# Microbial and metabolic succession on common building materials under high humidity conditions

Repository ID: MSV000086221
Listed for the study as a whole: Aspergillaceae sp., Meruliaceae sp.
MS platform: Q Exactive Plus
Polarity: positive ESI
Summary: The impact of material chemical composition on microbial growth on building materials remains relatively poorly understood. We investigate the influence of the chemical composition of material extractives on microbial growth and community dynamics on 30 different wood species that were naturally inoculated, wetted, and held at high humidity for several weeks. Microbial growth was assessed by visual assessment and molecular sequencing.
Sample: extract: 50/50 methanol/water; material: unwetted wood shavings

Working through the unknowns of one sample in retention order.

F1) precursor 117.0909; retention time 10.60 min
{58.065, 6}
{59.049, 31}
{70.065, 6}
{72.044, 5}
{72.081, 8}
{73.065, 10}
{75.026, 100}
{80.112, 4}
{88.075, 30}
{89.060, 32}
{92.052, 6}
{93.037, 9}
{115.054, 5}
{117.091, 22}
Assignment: Tentative composition C6H13O2+. Possibly formed in the source.

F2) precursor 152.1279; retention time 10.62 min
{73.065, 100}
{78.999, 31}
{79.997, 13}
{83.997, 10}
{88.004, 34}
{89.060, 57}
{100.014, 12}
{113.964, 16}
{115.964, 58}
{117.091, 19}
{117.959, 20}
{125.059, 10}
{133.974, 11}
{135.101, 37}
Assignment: [M+NH4]+ of C6H14O3; best candidate, uncertain: 2-(2-Ethoxyethoxy)ethanol, CCOCCOCCO. Much of the strong signal is not assigned to this ion.

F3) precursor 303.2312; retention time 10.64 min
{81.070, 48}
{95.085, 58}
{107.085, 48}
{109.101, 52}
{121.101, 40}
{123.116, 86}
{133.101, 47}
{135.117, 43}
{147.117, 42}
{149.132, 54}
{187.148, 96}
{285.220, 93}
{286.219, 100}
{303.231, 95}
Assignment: Ion formula C20H31O2+; adduct and structure open.
Candidates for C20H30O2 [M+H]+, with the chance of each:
  CC1(C)CCCC2(C)C1CCC13CC(CCC12)C1(CO1)C3=O (5%)
  C=CC1(C)C=C2CCC3C(C)(C(=O)O)CCCC3(C)C2CC1 (3%)
  C=C1C2CCC3C4(C=O)CCCC(C)(C)C4CCC3(C2)C1O (3%)
  not listed (89%)
Peak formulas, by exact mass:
  303.231 = precursor
  285.220 = C20H29O+
  187.148 = C14H19+
  149.132 = C11H17+
  147.117 = C11H15+
  135.117 = C10H15+
  133.101 = C10H13+
  123.116 = C9H15+
  121.101 = C9H13+
  109.101 = C8H13+
  107.085 = C8H11+
  95.085 = C7H11+
  81.070 = C6H9+

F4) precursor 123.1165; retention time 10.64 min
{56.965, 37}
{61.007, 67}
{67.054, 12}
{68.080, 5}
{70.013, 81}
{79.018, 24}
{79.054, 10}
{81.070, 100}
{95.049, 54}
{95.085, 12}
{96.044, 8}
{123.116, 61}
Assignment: Ion formula C9H15+; adduct and structure open. This scan alone may not settle the call.

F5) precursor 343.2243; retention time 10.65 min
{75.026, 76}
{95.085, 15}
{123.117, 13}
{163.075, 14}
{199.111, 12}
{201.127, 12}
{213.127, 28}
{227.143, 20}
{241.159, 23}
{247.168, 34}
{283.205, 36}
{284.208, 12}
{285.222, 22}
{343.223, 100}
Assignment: Ion formula C20H32NaO3+; adduct and structure open. This ion alone may not settle the call.
Peak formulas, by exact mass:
  343.223 = precursor
  285.222 = C20H29O+
  283.205 = C20H27O+
  247.168 = C16H23O2+
  241.159 = C17H21O+
  201.127 = C14H17O+
  163.075 = C10H11O2+
  123.117 = C9H15+
  95.085 = C7H11+

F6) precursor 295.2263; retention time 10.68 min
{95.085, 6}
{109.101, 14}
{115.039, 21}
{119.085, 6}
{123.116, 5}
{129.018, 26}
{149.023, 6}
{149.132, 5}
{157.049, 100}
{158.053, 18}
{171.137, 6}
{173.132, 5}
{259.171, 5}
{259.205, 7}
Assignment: Ion formula C18H31O3+; adduct and structure open. This scan alone may not settle the call. Much of the strong signal is not assigned to this ion.

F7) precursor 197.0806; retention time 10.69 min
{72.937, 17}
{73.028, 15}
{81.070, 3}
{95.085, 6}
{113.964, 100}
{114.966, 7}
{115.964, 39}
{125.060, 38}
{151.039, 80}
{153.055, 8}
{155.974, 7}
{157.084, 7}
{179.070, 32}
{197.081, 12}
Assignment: Likely formula C10H12O4 ([M+H]+, ion C10H13O4+).
Candidates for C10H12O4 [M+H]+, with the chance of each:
  beta-Hydroxypropiovanillone, COc1cc(C(=O)CCO)ccc1O (35%)
  3-hydroxy-1-(3-hydroxy-4-methoxyphenyl)propan-1-one, COc1ccc(C(=O)CCO)cc1O (4%)
  not listed (61%)
Peak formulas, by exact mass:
  197.081 = precursor
  179.070 = C10H11O3+
  153.055 = C8H9O3+
  151.039 = C8H7O3+
  125.060 = C7H9O2+
  95.085 = C7H11+
  73.028 = C3H5O2+

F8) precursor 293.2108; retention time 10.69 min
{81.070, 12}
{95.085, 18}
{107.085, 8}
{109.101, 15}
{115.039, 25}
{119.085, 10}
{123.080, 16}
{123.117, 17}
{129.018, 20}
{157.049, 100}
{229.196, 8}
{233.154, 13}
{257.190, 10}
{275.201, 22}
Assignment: Ion formula C18H29O3+; adduct and structure open. This scan alone may not settle the call.
Peak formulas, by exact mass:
  275.201 = C18H27O2+
  257.190 = C18H25O+
  233.154 = C15H21O2+
  229.196 = C17H25+
  123.117 = C9H15+
  123.080 = C8H11O+
  119.085 = C9H11+
  115.039 = C5H7O3+
  109.101 = C8H13+
  107.085 = C8H11+
  95.085 = C7H11+
  81.070 = C6H9+

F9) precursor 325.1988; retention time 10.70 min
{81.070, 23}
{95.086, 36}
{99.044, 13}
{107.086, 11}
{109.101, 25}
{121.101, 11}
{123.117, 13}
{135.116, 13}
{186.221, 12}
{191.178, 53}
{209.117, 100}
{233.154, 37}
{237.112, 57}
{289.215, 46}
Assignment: By mass alone: 135.116 C10H15+, 123.117 C9H15+, 121.101 C9H13+, 109.101 C8H13+, 107.086 C8H11+, 99.044 C5H7O2+, 95.086 C7H11+, 81.070 C6H9+.

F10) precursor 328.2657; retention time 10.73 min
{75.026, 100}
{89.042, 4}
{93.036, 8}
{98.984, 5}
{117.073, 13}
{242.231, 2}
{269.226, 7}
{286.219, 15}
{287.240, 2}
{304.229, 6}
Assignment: Neutral losses: C3H6 to 286.219. Ranked ion formulas (unconfirmed): C19H38NOS+ 0.08.

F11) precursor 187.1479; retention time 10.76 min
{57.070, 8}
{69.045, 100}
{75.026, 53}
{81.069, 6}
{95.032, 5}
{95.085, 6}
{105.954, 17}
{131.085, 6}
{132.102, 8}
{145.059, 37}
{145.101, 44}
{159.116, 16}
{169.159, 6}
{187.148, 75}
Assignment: Ion formula C14H19+; adduct and structure open. Possibly formed in the source. Much of the strong signal is not assigned to this ion.

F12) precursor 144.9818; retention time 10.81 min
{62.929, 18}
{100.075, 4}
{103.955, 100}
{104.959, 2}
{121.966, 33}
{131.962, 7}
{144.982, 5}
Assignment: Reads as inorganic or metal-containing ion.

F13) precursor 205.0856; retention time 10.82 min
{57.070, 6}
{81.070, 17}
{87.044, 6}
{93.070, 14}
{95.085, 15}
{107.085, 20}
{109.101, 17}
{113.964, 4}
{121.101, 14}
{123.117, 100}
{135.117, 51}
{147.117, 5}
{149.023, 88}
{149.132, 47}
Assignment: Ion formula C12H13O3+; adduct and structure open.

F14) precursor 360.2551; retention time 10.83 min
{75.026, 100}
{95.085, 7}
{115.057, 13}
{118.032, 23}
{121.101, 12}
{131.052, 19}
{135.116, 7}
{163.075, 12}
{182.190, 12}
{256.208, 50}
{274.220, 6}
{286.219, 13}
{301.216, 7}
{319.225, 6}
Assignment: By mass alone: 135.116 C10H15+, 121.101 C9H13+, 95.085 C7H11+. Ranked ion formulas (unconfirmed): C19H38NO3S+ 0.45.

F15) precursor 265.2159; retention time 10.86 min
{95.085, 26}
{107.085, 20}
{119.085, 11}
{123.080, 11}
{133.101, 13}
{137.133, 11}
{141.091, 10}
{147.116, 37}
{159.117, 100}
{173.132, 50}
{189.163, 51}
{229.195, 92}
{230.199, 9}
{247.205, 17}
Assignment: Likely formula C17H28O2 ([M+H]+, ion C17H29O2+).
Peak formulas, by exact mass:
  247.205 = C17H27O+
  229.195 = C17H25+
  189.163 = C14H21+
  147.116 = C11H15+
  141.091 = C8H13O2+
  137.133 = C10H17+
  133.101 = C10H13+
  123.080 = C8H11O+
  119.085 = C9H11+
  107.085 = C8H11+
  95.085 = C7H11+

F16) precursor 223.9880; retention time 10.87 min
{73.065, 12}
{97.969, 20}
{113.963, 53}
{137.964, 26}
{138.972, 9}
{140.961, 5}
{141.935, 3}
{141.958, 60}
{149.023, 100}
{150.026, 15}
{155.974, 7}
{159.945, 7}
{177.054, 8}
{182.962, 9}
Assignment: Reads as inorganic or metal-containing ion.

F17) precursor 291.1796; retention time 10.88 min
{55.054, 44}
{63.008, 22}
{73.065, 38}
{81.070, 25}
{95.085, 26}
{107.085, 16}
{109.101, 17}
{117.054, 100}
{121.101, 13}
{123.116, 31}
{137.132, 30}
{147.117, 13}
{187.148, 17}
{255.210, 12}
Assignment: Tentative composition C14H27O6+.
Peak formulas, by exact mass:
  147.117 = C11H15+
  137.132 = C10H17+
  123.116 = C9H15+
  121.101 = C9H13+
  117.054 = C5H9O3+
  109.101 = C8H13+
  107.085 = C8H11+
  95.085 = C7H11+
  81.070 = C6H9+
  73.065 = C4H9O+
  63.008 = CH3O3+
  55.054 = C4H7+

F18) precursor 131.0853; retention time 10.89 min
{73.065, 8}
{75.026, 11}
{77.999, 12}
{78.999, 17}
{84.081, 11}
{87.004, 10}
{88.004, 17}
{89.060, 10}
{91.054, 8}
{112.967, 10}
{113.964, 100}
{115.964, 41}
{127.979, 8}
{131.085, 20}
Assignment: By mass alone: 91.054 C7H7+.

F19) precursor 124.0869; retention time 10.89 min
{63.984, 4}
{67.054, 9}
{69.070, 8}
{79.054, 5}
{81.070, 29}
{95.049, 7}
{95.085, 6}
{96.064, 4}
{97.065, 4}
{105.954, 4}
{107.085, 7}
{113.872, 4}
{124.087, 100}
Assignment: Likely formula C6H9N3 ([M+H]+, ion C6H10N3+).

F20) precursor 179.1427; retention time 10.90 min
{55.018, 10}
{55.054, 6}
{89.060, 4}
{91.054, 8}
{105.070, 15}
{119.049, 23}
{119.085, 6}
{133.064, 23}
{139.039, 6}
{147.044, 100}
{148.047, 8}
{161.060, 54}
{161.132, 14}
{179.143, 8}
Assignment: Tentative composition C12H19O+. Much of the strong signal is not assigned to this ion.

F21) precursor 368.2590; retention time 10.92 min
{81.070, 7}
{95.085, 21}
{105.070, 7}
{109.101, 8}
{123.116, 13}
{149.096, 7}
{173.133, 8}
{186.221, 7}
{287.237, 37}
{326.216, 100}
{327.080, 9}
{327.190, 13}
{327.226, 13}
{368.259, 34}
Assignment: By mass alone: 173.133 C13H17+, 149.096 C10H13O+, 123.116 C9H15+, 109.101 C8H13+, 105.070 C8H9+, 95.085 C7H11+, 81.070 C6H9+.

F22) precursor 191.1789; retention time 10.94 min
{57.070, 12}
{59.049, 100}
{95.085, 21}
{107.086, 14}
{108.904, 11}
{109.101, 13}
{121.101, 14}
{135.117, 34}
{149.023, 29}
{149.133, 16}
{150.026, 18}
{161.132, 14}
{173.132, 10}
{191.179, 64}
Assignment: Ion formula C14H23+; adduct and structure open. Possibly formed in the source.

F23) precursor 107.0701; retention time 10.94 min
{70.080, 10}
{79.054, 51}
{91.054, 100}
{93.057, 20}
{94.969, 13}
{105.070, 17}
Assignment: Tentative composition C4H11O3+. This scan alone may not settle the call. Much of the strong signal is not assigned to this ion.

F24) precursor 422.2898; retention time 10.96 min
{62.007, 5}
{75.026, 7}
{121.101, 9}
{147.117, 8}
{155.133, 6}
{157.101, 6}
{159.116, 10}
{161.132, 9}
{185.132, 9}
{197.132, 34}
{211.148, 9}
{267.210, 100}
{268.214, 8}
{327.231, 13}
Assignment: Likely formula C24H36O5 ([M+NH4]+, ion C24H40NO5+). Much of the strong signal is not assigned to this ion.

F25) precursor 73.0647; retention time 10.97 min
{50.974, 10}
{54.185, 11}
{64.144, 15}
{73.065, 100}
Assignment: Tentative composition C4H9O+. This scan alone may not settle the call.

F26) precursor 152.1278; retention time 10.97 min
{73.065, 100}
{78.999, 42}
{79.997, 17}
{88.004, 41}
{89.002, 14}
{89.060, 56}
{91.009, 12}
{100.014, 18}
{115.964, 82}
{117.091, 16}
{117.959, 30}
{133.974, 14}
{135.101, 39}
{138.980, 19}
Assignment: [M+NH4]+ of C6H14O3; best candidate, uncertain: 2-(2-Ethoxyethoxy)ethanol, CCOCCOCCO. Much of the strong signal is not assigned to this ion.

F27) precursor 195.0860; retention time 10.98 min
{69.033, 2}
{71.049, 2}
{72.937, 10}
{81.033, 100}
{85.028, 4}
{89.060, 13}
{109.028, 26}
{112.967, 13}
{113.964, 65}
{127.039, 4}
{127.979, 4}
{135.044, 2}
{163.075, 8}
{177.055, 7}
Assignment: [M+H]+ of C7H14O6; probably Quebrachitol, COC1C(O)C(O)C(O)C(O)C1O or a near isomer.
Candidates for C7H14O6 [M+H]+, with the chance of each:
  Quebrachitol, COC1C(O)C(O)C(O)C(O)C1O (22%)
  not listed (78%)
Peak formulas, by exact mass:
  127.039 = C6H7O3+
  109.028 = C6H5O2+
  89.060 = C4H9O2+
  85.028 = C4H5O2+
  81.033 = C5H5O+

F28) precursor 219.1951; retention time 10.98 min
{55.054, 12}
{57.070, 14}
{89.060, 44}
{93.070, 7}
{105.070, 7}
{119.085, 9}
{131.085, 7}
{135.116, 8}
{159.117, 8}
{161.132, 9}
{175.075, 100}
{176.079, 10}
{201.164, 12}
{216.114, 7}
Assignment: Likely formula C12H26O3 ([M+H]+, ion C12H27O3+).

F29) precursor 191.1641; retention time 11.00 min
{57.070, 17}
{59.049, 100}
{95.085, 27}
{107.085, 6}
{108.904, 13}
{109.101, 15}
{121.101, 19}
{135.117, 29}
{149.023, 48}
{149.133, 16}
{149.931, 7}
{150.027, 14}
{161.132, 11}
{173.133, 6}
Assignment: Likely formula C10H22O3 ([M+H]+, ion C10H23O3+).
Candidates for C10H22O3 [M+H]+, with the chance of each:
  1-(1-butoxypropan-2-yloxy)propan-2-ol, CCCCOCC(C)OCC(C)O (17%)
  3-(3-butoxypropoxy)propan-1-ol, CCCCOCCCOCCCO (in silico) (3%)
  not listed (80%)
Peak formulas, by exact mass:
  121.101 = C9H13+
  109.101 = C8H13+
  107.085 = C8H11+
  95.085 = C7H11+
  59.049 = C3H7O+
  57.070 = C4H9+
